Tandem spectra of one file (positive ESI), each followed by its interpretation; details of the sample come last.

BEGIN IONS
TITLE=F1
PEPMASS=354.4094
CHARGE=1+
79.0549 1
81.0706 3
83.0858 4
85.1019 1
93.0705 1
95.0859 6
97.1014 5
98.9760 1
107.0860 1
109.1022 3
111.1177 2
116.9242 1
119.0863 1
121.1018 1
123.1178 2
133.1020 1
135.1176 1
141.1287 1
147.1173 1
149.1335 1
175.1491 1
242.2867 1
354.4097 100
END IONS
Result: Ion formula probably C24H52N+. It comes off at 690 s.

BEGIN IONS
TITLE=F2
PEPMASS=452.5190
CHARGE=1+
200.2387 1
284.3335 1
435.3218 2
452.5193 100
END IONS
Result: Ion formula probably C31H66N+. It comes off at 687 s.

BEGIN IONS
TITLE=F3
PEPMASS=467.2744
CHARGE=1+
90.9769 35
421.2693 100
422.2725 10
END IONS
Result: Neutral losses: CH2O2 to 421.2693. Formula candidates: C26H44O3PS+ (71% of fragment height). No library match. It comes off at 674 s.

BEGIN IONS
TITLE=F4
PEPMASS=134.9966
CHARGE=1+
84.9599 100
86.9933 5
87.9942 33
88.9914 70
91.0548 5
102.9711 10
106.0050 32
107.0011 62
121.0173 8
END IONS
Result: Probably not a sample metabolite as such: calcium adduct ion, CaC2H7O4+. It comes off at 683 s.

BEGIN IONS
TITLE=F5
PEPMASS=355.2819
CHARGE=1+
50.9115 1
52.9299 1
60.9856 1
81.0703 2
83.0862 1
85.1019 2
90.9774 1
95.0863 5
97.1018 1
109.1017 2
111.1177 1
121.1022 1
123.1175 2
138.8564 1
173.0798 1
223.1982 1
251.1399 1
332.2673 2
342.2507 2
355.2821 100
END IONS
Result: Fragments with one fitting formula: 123.1175 C9H15+, 109.1017 C8H13+, 97.1018 C7H13+, 83.0862 C6H11+, 81.0703 C6H9+. No formula scored well. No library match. It comes off at 689 s.

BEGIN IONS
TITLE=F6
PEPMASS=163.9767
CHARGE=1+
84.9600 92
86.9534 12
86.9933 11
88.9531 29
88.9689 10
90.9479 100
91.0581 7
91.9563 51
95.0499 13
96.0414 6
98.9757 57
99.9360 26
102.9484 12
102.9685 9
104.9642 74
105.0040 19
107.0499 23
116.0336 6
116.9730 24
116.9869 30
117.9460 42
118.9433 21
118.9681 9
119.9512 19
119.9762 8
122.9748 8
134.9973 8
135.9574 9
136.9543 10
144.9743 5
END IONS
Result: Likely inorganic or metal-containing ion. It comes off at 687 s.

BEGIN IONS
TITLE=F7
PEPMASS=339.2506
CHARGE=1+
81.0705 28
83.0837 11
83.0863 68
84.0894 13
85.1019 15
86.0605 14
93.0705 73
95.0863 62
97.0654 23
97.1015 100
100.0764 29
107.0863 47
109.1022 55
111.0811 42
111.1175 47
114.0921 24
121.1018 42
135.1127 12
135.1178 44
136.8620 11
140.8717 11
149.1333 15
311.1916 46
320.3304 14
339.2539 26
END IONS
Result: Fragments with one fitting formula: 135.1127 C5H15N2O2+, 121.1018 C9H13+, 111.1175 C8H15+, 111.0811 C7H11O+, 97.1015 C7H13+, 97.0654 C6H9O+, 93.0705 C7H9+, 86.0605 C4H8NO+, 81.0705 C6H9+. No formula scored well. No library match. It comes off at 684 s.

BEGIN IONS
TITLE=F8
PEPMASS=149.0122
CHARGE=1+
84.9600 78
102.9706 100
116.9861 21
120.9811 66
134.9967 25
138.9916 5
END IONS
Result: Likely inorganic or metal-containing ion. It comes off at 679 s.

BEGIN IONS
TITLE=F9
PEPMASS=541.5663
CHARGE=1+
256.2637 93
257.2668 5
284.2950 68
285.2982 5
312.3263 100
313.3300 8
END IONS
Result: Formula candidates: C34H73N2O2+ (73% of fragment height). The first would be C34H72N2O2 as [M+H]+. Under C34H73N2O2+: fragments: 312.3263 C20H42NO+, 284.2950 C18H38NO+, 256.2637 C16H34NO+. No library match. It comes off at 677 s.

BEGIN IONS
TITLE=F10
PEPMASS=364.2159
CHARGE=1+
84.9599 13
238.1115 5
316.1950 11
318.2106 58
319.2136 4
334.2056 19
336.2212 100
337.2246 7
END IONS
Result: Neutral losses: CO to 336.2212, CH2O to 334.2056, CH2O2 to 318.2106. Formula candidates: C17H34NO5S+ (70% of fragment height). The first would be C17H33NO5S as [M+H]+. Under C17H34NO5S+: peaks explained: 336.2212 C16H34NO4S+, 334.2056 C16H32NO4S+, 318.2106 C16H32NO3S+, 316.1950 C16H30NO3S+, 238.1115 C9H20NO4S+. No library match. It comes off at 676 s.

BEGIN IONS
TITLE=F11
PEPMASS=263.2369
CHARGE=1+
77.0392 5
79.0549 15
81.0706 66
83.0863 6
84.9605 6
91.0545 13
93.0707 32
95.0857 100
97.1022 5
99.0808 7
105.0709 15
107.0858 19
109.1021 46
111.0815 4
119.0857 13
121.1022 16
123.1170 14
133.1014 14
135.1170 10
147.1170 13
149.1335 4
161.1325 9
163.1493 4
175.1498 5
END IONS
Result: Composition C18H31O+; not identified further. Likely class: Fatty Acyls. It comes off at 675 s.
Fragment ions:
  77.0392 C6H5+ loss of C12H26O
  79.0549 C6H7+ loss of C12H24O
  81.0706 C6H9+ loss of C12H22O
  83.0863 C6H11+ loss of C12H20O
  91.0545 C7H7+ loss of C11H24O
  93.0707 C7H9+ loss of C11H22O
  95.0857 C7H11+ loss of C11H20O
  97.1022 C7H13+ loss of C11H18O
  99.0808 C6H11O+ loss of C12H20
  105.0709 C8H9+ loss of C10H22O
  107.0858 C8H11+ loss of C10H20O
  109.1021 C8H13+ loss of C10H18O
  111.0815 C7H11O+ loss of C11H20
  119.0857 C9H11+ loss of C9H20O
  121.1022 C9H13+ loss of C9H18O
  123.1170 C9H15+ loss of C9H16O
  133.1014 C10H13+ loss of C8H18O
  135.1170 C10H15+ loss of C8H16O
  147.1170 C11H15+ loss of C7H16O
  149.1335 C11H17+ loss of C7H14O
  161.1325 C12H17+ loss of C6H14O
  163.1493 C12H19+ loss of C6H12O

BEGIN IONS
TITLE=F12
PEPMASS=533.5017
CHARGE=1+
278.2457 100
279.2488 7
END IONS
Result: A weak lead: FA 15:0 amide of methylamine, C16H33NO, [2M+Na]+. Another ion of the same compound would help confirm this. It comes off at 692 s.
Fragment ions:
  278.2457 C16H33NNaO+

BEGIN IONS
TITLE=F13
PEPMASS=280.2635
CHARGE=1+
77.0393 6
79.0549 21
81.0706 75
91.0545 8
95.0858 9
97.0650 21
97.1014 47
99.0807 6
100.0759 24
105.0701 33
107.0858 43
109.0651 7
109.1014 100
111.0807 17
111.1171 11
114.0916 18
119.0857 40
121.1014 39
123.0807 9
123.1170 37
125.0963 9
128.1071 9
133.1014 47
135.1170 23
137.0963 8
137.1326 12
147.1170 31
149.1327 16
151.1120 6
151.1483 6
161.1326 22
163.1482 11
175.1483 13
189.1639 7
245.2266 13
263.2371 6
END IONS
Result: A weak lead: FA 18:2 amide, C18H33NO, [M+H]+. It comes off at 674 s.
Fragment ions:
  77.0393 C6H5+
  79.0549 C6H7+
  81.0706 C6H9+ loss of C12H25NO
  91.0545 C7H7+ loss of C11H27NO
  95.0858 C7H11+ loss of C11H23NO
  97.0650 C6H9O+ loss of C12H25N
  97.1014 C7H13+ loss of C11H21NO
  99.0807 C6H11O+ loss of C12H23N
  100.0759 C5H10NO+ loss of C13H24
  105.0701 C8H9+ loss of C10H25NO
  107.0858 C8H11+ loss of C10H23NO
  109.0651 C7H9O+ loss of C11H25N
  109.1014 C8H13+ loss of C10H21NO
  111.0807 C7H11O+ loss of C11H23N
  111.1171 C8H15+ loss of C10H19NO
  114.0916 C6H12NO+ loss of C12H22
  119.0857 C9H11+ loss of C9H23NO
  121.1014 C9H13+ loss of C9H21NO
  123.0807 C8H11O+ loss of C10H23N
  123.1170 C9H15+ loss of C9H19NO
  125.0963 C8H13O+ loss of C10H21N
  128.1071 C7H14NO+ loss of C11H20
  133.1014 C10H13+ loss of C8H21NO
  135.1170 C10H15+ loss of C8H19NO
  137.0963 C9H13O+ loss of C9H21N
  137.1326 C10H17+ loss of C8H17NO
  147.1170 C11H15+ loss of C7H19NO
  149.1327 C11H17+ loss of C7H17NO
  151.1120 C10H15O+ loss of C8H19N
  151.1483 C11H19+ loss of C7H15NO
  163.1482 C12H19+ loss of C6H15NO
  245.2266 C18H29+ loss of H2O + NH3
  263.2371 C18H31O+ loss of NH3

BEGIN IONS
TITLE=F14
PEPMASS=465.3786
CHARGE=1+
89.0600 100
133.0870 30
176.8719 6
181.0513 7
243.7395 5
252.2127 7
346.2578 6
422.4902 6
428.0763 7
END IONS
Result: Ion formula probably C25H53O7+. It comes off at 688 s.
Chance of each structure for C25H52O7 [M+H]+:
  CCCCCCCCCCCCCOCCOCCOCCOCCOCCOCCO 0.19
  other 0.81

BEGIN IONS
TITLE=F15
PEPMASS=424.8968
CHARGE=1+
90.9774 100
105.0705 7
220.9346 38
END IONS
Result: Likely inorganic or metal-containing ion. It comes off at 681 s.

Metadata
Mass spectrometer: Thermo Fusion
Sample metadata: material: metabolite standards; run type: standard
Dataset: THSTI Mass Spectral Library for Metabolomics
Tags: metabolomics, standards
